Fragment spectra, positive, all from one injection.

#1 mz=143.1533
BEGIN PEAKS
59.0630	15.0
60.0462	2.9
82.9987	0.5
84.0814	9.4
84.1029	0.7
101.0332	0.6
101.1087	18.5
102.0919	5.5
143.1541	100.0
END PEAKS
Tentative composition C8H19N2+. This spectrum alone may not be enough to confirm it. Elutes at 7.9 min.

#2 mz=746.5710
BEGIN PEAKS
184.0724	30.3 <C5H15NO4P+>
605.5469	100.0 <C39H73O4+>
END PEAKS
The ion is C41H81NO8P+. Class: Glycerophospholipids. Confidence 1.00. Elutes at 7.4 min.

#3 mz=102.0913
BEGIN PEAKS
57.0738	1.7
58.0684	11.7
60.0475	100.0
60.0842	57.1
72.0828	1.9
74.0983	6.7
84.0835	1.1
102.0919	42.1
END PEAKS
Tentative composition C5H12NO+. Elutes at 7.4 min.

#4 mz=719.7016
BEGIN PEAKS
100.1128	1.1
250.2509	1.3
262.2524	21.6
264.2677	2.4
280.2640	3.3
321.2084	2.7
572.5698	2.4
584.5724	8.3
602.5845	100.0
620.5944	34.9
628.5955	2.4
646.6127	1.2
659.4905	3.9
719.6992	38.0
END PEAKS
Tentative formulas, best first: C46H91N2O3+, score 0.75. If right, neutral C46H90N2O3, [M+H]+. If C46H91N2O3+: peaks explained: 620.5944 C40H78NO3+, 602.5845 C40H76NO2+, 262.2524 C18H32N+. Elutes at 8.1 min.

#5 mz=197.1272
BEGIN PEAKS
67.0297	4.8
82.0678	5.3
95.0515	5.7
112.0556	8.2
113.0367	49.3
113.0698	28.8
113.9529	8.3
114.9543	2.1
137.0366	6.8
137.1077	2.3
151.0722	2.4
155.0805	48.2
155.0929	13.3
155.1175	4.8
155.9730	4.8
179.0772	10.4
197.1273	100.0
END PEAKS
Tentative composition C10H17N2O2+. This scan alone may not settle the call. Elutes at 7.9 min.

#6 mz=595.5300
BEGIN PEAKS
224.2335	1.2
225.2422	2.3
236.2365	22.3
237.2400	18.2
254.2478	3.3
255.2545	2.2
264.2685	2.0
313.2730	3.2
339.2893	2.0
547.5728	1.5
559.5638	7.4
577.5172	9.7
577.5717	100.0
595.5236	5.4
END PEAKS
Tentative composition C37H71O5+. Some main peaks are unassigned, so the spectrum may be mixed. Elutes at 8.0 min.

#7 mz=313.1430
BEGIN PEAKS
65.0449	4.1
88.1173	1.2
91.0550	81.1 <C7H7+>
101.0609	1.3
142.0856	3.0
149.0224	100.0 <C8H5O3+>
171.1129	2.5
186.0794	3.5
205.0871	30.9 <C12H13O3+>
228.1362	2.9
239.0684	12.3
271.1918	4.2
295.1761	1.1
296.1967	2.2
313.1450	40.2 <C19H21O4+ precursor>
END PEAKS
Likely Benzyl butyl phthalate, CCCCOC(=O)c1ccccc1C(=O)OCc1ccccc1 or a close isomer (C19H20O4, [M+H]+). Class: Benzene and substituted derivatives. Confidence 0.81. Elutes at 7.5 min.
Structure candidates for C19H20O4 [M+H]+, most likely first: Benzyl butyl phthalate, CCCCOC(=O)c1ccccc1C(=O)OCc1ccccc1 (45%); something else (55%)

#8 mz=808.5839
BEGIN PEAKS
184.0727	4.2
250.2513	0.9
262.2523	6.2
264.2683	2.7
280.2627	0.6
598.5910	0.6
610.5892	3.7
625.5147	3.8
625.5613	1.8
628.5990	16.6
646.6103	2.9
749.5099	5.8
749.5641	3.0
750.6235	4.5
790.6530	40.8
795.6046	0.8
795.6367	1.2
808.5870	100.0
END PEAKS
Tentative composition C44H84NNaO8P+. Elutes at 7.5 min.

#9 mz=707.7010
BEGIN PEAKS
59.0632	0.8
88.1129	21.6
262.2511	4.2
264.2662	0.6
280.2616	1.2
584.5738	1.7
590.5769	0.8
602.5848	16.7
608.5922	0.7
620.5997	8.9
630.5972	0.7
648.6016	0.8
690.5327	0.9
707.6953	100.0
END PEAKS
Low-mass fragments fit 88.1129 C5H14N+. Tentative formulas, best first: C45H91N2O3+, score 0.20. Elutes at 8.0 min.

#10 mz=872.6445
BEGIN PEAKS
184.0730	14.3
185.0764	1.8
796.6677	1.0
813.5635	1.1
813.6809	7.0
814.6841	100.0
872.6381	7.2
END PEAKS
Tentative composition C50H92NNaO7P+. Some main peaks are unassigned, so the spectrum may be mixed. Elutes at 7.6 min.

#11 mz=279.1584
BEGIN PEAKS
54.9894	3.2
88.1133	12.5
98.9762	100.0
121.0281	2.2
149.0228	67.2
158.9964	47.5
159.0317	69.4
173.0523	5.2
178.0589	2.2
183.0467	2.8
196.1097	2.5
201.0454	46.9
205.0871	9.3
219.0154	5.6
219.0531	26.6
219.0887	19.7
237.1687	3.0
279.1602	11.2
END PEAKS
Tentative composition C16H23O4+. Possibly formed in the source. Some main peaks are unassigned, so the spectrum may be mixed. Elutes at 7.5 min.

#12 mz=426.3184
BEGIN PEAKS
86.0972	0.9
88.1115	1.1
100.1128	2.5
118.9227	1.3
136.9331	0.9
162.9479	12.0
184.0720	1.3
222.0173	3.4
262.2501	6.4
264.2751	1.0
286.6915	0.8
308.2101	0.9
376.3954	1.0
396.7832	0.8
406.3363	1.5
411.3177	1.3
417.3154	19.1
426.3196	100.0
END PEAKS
Low-mass fragments fit 100.1128 C6H14N+, 88.1115 C5H14N+. Elutes at 7.8 min.

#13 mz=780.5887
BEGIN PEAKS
184.0723	0.8
294.3191	0.8
307.3003	0.9
389.3053	30.4 <C25H41O3+>
392.2914	14.2 <C20H43NO4P+>
466.3242	0.6
512.3130	3.0 <C27H47NO6P+>
639.5707	12.0 <C43H75O3+>
762.5925	0.8
780.5891	100.0 <C45H83NO7P+ precursor>
END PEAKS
A weak lead: PE O-40:5, C45H82NO7P, [M+H]+. Confidence 0.52. Elutes at 7.6 min.

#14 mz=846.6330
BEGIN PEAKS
184.0726	6.0
641.5920	0.7
661.6127	3.1
663.5691	2.0
759.5829	0.8
787.5618	13.8 <C45H81NaO7P+ loss of C3H9N>
788.6132	11.3
788.6691	1.9
846.6360	100.0 <C48H90NNaO7P+ precursor>
END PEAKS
Likely formula C48H90NO7P ([M+Na]+, ion C48H90NNaO7P+). Class: Glycerophospholipids. Confidence 0.88. Elutes at 7.5 min.

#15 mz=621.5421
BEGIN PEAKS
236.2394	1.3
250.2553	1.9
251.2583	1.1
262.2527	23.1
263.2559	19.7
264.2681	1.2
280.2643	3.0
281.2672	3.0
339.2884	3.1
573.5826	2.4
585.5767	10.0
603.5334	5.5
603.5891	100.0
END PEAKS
Tentative composition C39H73O5+. Some main peaks are unassigned, so the spectrum may be mixed. Elutes at 8.1 min.

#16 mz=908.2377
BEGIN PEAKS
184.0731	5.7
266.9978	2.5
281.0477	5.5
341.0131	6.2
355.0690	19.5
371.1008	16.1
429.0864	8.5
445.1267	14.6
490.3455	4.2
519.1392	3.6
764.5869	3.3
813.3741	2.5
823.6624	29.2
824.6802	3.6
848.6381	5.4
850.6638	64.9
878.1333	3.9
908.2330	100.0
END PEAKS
Likely siloxane background ion. This scan alone may not settle the call. Confidence 0.93. Elutes at 7.9 min.

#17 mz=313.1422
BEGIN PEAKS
57.0712	2.4
59.0591	1.5
71.0881	2.2
88.1207	2.7
91.0555	50.1
97.1011	1.3
98.9856	1.9
100.0373	1.9
100.1171	1.3
121.0297	3.9
149.0235	100.0 <C8H5O3+>
205.0859	23.3 <C12H13O3+>
212.1373	4.7
222.1193	1.9
239.0695	2.0
296.1922	2.2
296.2068	2.2
313.1387	24.1
END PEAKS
Tentatively Benzyl butyl phthalate, CCCCOC(=O)c1ccccc1C(=O)OCc1ccccc1 or a related isomer (C19H20O4, [M+H]+). This scan alone may not settle the call. Confidence 0.67. Elutes at 7.9 min.
Structure candidates for C19H20O4 [M+H]+, most likely first: Benzyl butyl phthalate, CCCCOC(=O)c1ccccc1C(=O)OCc1ccccc1 (67%); something else (33%)

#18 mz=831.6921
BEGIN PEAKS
184.0735	57.3 <C5H15NO4P+>
772.6146	2.2
773.6507	100.0 <C44H90N2O6P+ loss of C3H6O>
813.6846	2.2
END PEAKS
A weak lead: SM 42:1;O3, C47H95N2O7P, [M+H]+. This scan alone may not settle the call. Confidence 0.70. Elutes at 7.5 min.

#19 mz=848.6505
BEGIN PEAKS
184.0737	13.1 <C5H15NO4P+>
790.6308	10.0
848.6511	100.0 <C50H91NO7P+ precursor>
END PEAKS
Likely formula C50H90NO7P ([M+H]+, ion C50H91NO7P+). Class: Glycerophospholipids. This scan alone may not settle the call. Confidence 0.77. Elutes at 7.7 min.

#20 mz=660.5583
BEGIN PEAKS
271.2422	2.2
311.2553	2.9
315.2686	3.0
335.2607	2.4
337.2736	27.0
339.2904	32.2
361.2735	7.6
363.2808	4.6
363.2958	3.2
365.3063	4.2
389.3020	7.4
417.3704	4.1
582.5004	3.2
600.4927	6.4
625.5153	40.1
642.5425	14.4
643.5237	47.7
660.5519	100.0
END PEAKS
The ion is C41H74NO5+. Elutes at 7.5 min.

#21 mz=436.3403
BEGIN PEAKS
57.0724	1.8
71.0866	2.9
88.1163	2.3
113.1291	2.6
127.0837	1.9
149.0234	63.0 <C8H5O3+>
167.0321	8.7
261.1452	3.9
279.1630	12.5
293.1637	2.4
295.1450	1.8
334.1546	1.9
353.1281	1.3
391.2822	63.9 <C24H39O4+ loss of C2H7N>
391.3207	2.0
427.3167	0.7
436.3410	100.0 <C26H46NO4+ precursor>
END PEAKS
Likely formula C26H42O4 ([M+NH4]+, ion C26H46NO4+). Class: Benzene and substituted derivatives. This scan alone may not settle the call. Confidence 0.85. Elutes at 7.9 min.

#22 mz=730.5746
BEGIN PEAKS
265.2508	0.8
294.3136	1.5
307.2983	1.7 <C21H39O+>
308.2963	0.5
339.2888	41.7 <C21H39O3+>
341.3091	0.6
392.2908	22.0 <C20H43NO4P+>
420.3263	0.7
462.2920	2.9
466.3260	0.8
589.5521	12.3
712.5558	2.0
730.5715	100.0 <C41H81NO7P+ precursor>
END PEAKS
A weak lead: PE O-36:2, C41H80NO7P, [M+H]+. Confidence 0.55. Elutes at 7.7 min.

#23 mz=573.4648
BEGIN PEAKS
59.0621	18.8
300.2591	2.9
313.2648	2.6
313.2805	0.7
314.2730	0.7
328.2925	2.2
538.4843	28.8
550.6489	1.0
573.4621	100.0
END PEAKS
Tentative composition C35H66KO3+. Another ion of the same compound would help confirm this. Elutes at 7.5 min.

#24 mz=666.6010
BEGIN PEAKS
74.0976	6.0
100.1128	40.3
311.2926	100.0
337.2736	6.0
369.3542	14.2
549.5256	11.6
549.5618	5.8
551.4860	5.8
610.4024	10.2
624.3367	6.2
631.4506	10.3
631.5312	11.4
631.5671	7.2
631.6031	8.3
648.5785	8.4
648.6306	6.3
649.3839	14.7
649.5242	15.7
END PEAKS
Tentative composition C41H80NO5+. Elutes at 7.5 min.

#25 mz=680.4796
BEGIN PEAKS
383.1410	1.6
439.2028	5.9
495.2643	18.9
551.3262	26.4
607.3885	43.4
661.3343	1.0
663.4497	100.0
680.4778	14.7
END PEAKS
The ion is C42H67NO4P+. Elutes at 7.6 min.

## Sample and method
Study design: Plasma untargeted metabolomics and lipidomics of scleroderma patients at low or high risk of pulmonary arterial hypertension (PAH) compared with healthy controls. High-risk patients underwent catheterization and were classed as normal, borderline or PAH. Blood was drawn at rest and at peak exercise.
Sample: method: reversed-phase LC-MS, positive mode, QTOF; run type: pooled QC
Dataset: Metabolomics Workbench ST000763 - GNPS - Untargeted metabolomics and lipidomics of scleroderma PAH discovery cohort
